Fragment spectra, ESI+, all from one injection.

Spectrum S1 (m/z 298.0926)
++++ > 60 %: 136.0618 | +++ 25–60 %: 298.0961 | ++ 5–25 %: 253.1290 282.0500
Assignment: Likely formula C11H15N5O3S ([M+H]+, ion C11H16N5O3S+). Estimated probability 0.75. Observed at 614 s.
Assigned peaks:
298.0961 C11H16N5O3S+ (precursor)
136.0618 C5H6N5+ (C6H10O3S lost)

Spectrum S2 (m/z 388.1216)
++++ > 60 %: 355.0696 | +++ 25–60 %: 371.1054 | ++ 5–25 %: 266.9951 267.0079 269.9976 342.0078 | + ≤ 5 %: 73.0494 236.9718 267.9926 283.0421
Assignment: Likely siloxane background ion. This scan alone may not settle the call. Estimated probability 0.90. Observed at 621 s.

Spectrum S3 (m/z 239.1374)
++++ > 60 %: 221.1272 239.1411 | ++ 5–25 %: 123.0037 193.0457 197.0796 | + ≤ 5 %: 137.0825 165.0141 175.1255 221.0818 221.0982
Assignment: Precursor loses H2O to 221.1272. Candidate ion formulas, none certain: C12H19N2O3+, score 0.83. The first would be C12H18N2O3 as [M+H]+. Observed at 672 s.

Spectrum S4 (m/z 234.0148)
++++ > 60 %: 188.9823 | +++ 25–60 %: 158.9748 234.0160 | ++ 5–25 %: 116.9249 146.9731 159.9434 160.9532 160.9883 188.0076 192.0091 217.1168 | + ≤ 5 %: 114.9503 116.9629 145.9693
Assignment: Likely inorganic or metal-containing ion. Estimated probability 0.80. Observed at 639 s.

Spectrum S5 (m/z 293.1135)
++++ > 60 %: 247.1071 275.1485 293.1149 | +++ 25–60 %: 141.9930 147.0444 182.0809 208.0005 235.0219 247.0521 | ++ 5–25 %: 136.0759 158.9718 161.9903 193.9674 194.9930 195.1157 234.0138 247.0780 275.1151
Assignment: Best ion formula, uncertain: C14H17N2O5+. Observed at 603 s.

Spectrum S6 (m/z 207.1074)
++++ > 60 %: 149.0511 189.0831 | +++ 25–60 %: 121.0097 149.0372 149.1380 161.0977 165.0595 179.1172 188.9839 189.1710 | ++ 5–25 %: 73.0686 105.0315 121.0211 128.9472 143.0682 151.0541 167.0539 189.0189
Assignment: Precursor loses C3H6 to 165.0595. Observed at 653 s.

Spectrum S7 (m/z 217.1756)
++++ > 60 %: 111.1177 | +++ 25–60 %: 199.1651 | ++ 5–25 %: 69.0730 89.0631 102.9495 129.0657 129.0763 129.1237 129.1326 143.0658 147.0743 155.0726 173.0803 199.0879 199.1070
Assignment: Precursor loses H2O to 199.1651. Fragments with one fitting formula: 111.1177 C8H15+. Observed at 669 s.

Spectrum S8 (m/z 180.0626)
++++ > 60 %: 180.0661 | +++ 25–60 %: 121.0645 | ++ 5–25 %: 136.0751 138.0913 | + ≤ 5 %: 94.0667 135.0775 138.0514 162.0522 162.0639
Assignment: Likely 4-Acetamidobenzoic acid, CC(=O)Nc1ccc(C(=O)O)cc1 (C9H9NO3, [M+H]+). Estimated probability 0.71. Observed at 647 s.
Assigned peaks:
180.0661 C9H10NO3+ (precursor)
136.0751 C8H10NO+ (CO2 lost)
121.0645 C8H9O+ (CHNO2 lost)
94.0667 C6H8N+ (C3H2O3 lost)
Possible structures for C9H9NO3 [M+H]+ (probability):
4-Acetamidobenzoic acid, CC(=O)Nc1ccc(C(=O)O)cc1 0.71
none of these 0.29

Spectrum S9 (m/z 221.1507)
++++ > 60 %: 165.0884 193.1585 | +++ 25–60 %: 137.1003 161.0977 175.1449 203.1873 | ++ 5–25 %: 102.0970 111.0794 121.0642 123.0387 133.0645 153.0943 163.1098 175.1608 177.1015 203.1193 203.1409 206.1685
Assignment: Best ion formula, uncertain: C14H21O2+. This scan alone may not settle the call. Observed at 640 s.

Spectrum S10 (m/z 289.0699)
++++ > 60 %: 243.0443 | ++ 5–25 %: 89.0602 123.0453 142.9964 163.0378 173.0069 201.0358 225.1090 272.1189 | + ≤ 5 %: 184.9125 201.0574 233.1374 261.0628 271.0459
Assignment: Fragments with one fitting formula: 142.9964 C5H3O5+, 89.0602 C4H9O2+. Observed at 643 s.

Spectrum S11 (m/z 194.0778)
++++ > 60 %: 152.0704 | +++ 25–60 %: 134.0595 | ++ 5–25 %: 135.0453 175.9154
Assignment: Candidate ion formulas, none certain: C8H13NNaO3+, score 0.09. Observed at 626 s.

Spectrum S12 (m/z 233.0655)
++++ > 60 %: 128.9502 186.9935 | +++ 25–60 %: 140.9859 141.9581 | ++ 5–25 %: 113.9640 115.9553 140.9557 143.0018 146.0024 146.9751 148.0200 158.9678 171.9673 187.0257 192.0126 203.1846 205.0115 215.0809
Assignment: Likely metal adduct ion. Estimated probability 0.55. Observed at 622 s.

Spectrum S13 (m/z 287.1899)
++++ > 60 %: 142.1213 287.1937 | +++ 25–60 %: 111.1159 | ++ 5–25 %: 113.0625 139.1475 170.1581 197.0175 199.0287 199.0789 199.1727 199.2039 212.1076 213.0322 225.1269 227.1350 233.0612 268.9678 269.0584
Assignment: Fragments with one fitting formula: 139.1475 C10H19+, 111.1159 C8H15+. Observed at 626 s.

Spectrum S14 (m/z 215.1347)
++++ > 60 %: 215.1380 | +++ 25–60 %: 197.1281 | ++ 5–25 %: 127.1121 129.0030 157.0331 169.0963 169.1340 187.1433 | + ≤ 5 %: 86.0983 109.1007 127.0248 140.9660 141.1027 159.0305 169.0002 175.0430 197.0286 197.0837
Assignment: Fragments with one fitting formula: 86.0983 C5H12N+. Observed at 601 s.

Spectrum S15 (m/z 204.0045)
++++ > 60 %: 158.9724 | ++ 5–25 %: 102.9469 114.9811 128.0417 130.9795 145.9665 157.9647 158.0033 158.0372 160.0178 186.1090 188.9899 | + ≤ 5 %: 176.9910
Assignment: Likely inorganic or metal-containing ion. Estimated probability 0.80. Observed at 640 s.

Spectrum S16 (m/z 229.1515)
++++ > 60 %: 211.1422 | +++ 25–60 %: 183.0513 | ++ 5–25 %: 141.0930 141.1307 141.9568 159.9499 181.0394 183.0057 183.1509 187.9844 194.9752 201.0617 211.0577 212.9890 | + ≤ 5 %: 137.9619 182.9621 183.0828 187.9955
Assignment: Precursor loses H2O to 211.1422. Observed at 650 s.

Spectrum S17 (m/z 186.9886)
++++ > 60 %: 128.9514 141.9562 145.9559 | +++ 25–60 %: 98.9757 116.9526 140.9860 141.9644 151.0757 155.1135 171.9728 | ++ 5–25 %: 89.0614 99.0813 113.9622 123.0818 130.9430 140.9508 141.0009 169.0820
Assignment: Likely inorganic or metal-containing ion. Estimated probability 0.80. Observed at 633 s.

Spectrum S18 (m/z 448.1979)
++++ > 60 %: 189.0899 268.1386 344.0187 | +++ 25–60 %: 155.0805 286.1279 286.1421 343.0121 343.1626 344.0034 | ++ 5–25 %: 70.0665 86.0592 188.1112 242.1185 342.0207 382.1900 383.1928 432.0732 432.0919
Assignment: Precursor loses C6H12O6 to 268.1386. Fragments with one fitting formula: 86.0592 C4H8NO+, 70.0665 C4H8N+. Observed at 668 s.

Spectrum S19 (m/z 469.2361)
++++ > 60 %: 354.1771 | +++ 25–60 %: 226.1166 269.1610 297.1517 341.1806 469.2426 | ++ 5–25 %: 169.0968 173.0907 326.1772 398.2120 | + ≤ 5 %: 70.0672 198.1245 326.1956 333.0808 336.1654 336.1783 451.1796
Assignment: Likely formula C20H32N6O7 ([M+H]+, ion C20H33N6O7+). This scan alone may not settle the call. Estimated probability 0.87. Observed at 597 s.
Assigned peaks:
469.2426 C20H33N6O7+ (precursor)
354.1771 C15H24N5O5+ (C5H9NO2 lost)
336.1654 C15H22N5O4+ (C5H11NO3 lost)
198.1245 C9H16N3O2+
169.0968 C8H13N2O2+
Possible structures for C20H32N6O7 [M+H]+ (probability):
CC(N)C(=O)NCC(=O)N1CCCC1C(=O)NC(C)C(=O)NCC(=O)N1CCCC1C(=O)O (in silico) 0.17
none of these 0.83

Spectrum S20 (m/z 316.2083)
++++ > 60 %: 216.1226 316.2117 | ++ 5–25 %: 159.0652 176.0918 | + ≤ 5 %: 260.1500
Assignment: Tentatively COC(=O)CCC(=O)OCCN1C(C)(C)CC(O)CC1(C)C (C16H29NO5, [M+H]+). Estimated probability 0.64. Observed at 661 s.
Assigned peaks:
316.2117 C16H30NO5+ (precursor)
260.1500 C12H22NO5+ (C4H8 lost)
216.1226 C10H18NO4+ (C6H12O lost)
176.0918 C7H14NO4+ (C9H16O lost)
159.0652 C7H11O4+ (C9H19NO lost)
Possible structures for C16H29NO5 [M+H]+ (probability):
COC(=O)CCC(=O)OCCN1C(C)(C)CC(O)CC1(C)C 0.64
C=C(CC(=O)OC)OOCCN1C(C)(C)CC(O)CC1(C)C 0.06
COC(=O)CCC(=O)OCCN1C(C)(C)CCC(O)C1(C)C 0.03
none of these 0.27

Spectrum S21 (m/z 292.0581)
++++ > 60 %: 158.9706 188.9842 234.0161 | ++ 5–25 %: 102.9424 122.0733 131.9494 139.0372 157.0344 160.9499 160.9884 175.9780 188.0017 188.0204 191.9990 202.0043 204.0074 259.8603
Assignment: Candidate ion formulas, none certain: C10H15NO7P+, score 0.43. Observed at 648 s.

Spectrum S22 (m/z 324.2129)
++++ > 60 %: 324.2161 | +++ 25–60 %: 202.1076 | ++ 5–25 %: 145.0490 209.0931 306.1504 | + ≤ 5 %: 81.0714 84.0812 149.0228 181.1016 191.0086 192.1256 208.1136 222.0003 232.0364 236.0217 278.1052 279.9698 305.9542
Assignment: Fragments with one fitting formula: 84.0812 C5H10N+, 81.0714 C6H9+. Observed at 623 s.

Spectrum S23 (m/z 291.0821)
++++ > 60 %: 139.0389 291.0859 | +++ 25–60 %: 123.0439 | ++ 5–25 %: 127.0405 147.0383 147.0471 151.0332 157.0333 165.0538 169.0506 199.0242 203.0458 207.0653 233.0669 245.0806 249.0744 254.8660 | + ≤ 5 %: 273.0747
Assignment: Likely epicatechin, Oc1cc(O)c2c(c1)OC(c1ccc(O)c(O)c1)C(O)C2 (C15H14O6, [M+H]+). Estimated probability 0.80. Observed at 642 s.
Assigned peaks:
291.0859 C15H15O6+ (precursor)
273.0747 C15H13O5+ (H2O lost)
249.0744 C13H13O5+ (C2H2O lost)
245.0806 C14H13O4+ (CH2O2 lost)
207.0653 C11H11O4+ (C4H4O2 lost)
199.0242 C8H7O6+ (C7H8 lost)
169.0506 C8H9O4+ (C7H6O2 lost)
165.0538 C9H9O3+ (C6H6O3 lost)
139.0389 C7H7O3+ (C8H8O3 lost)
127.0405 C6H7O3+ (C9H8O3 lost)
123.0439 C7H7O2+ (C8H8O4 lost)
Possible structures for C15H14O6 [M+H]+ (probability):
epicatechin, Oc1cc(O)c2c(c1)OC(c1ccc(O)c(O)c1)C(O)C2 0.80
none of these 0.20

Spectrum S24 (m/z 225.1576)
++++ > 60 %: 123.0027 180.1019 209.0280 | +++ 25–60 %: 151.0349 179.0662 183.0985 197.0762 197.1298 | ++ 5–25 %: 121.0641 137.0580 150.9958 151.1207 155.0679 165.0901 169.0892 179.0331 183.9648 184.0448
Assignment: Precursor loses C2H7N to 180.1019. Observed at 649 s.

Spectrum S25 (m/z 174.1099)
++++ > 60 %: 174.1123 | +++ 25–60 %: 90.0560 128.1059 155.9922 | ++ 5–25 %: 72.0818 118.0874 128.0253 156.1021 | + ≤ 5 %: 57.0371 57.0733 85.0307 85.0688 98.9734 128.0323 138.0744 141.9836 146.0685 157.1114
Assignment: Precursor loses CH2O2 to 128.1059. Observed at 645 s.

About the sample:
Species: Aspergillus sydowii
MS platform: TripleTOF 5600
This injection: strain: EXF-12860; material: culture supernatant; time: 4 days; method: TripleTOF 5600+ positive, Phenyl-Hexyl nanoLC; treatment: 1 M NaCl (optimal)
Title: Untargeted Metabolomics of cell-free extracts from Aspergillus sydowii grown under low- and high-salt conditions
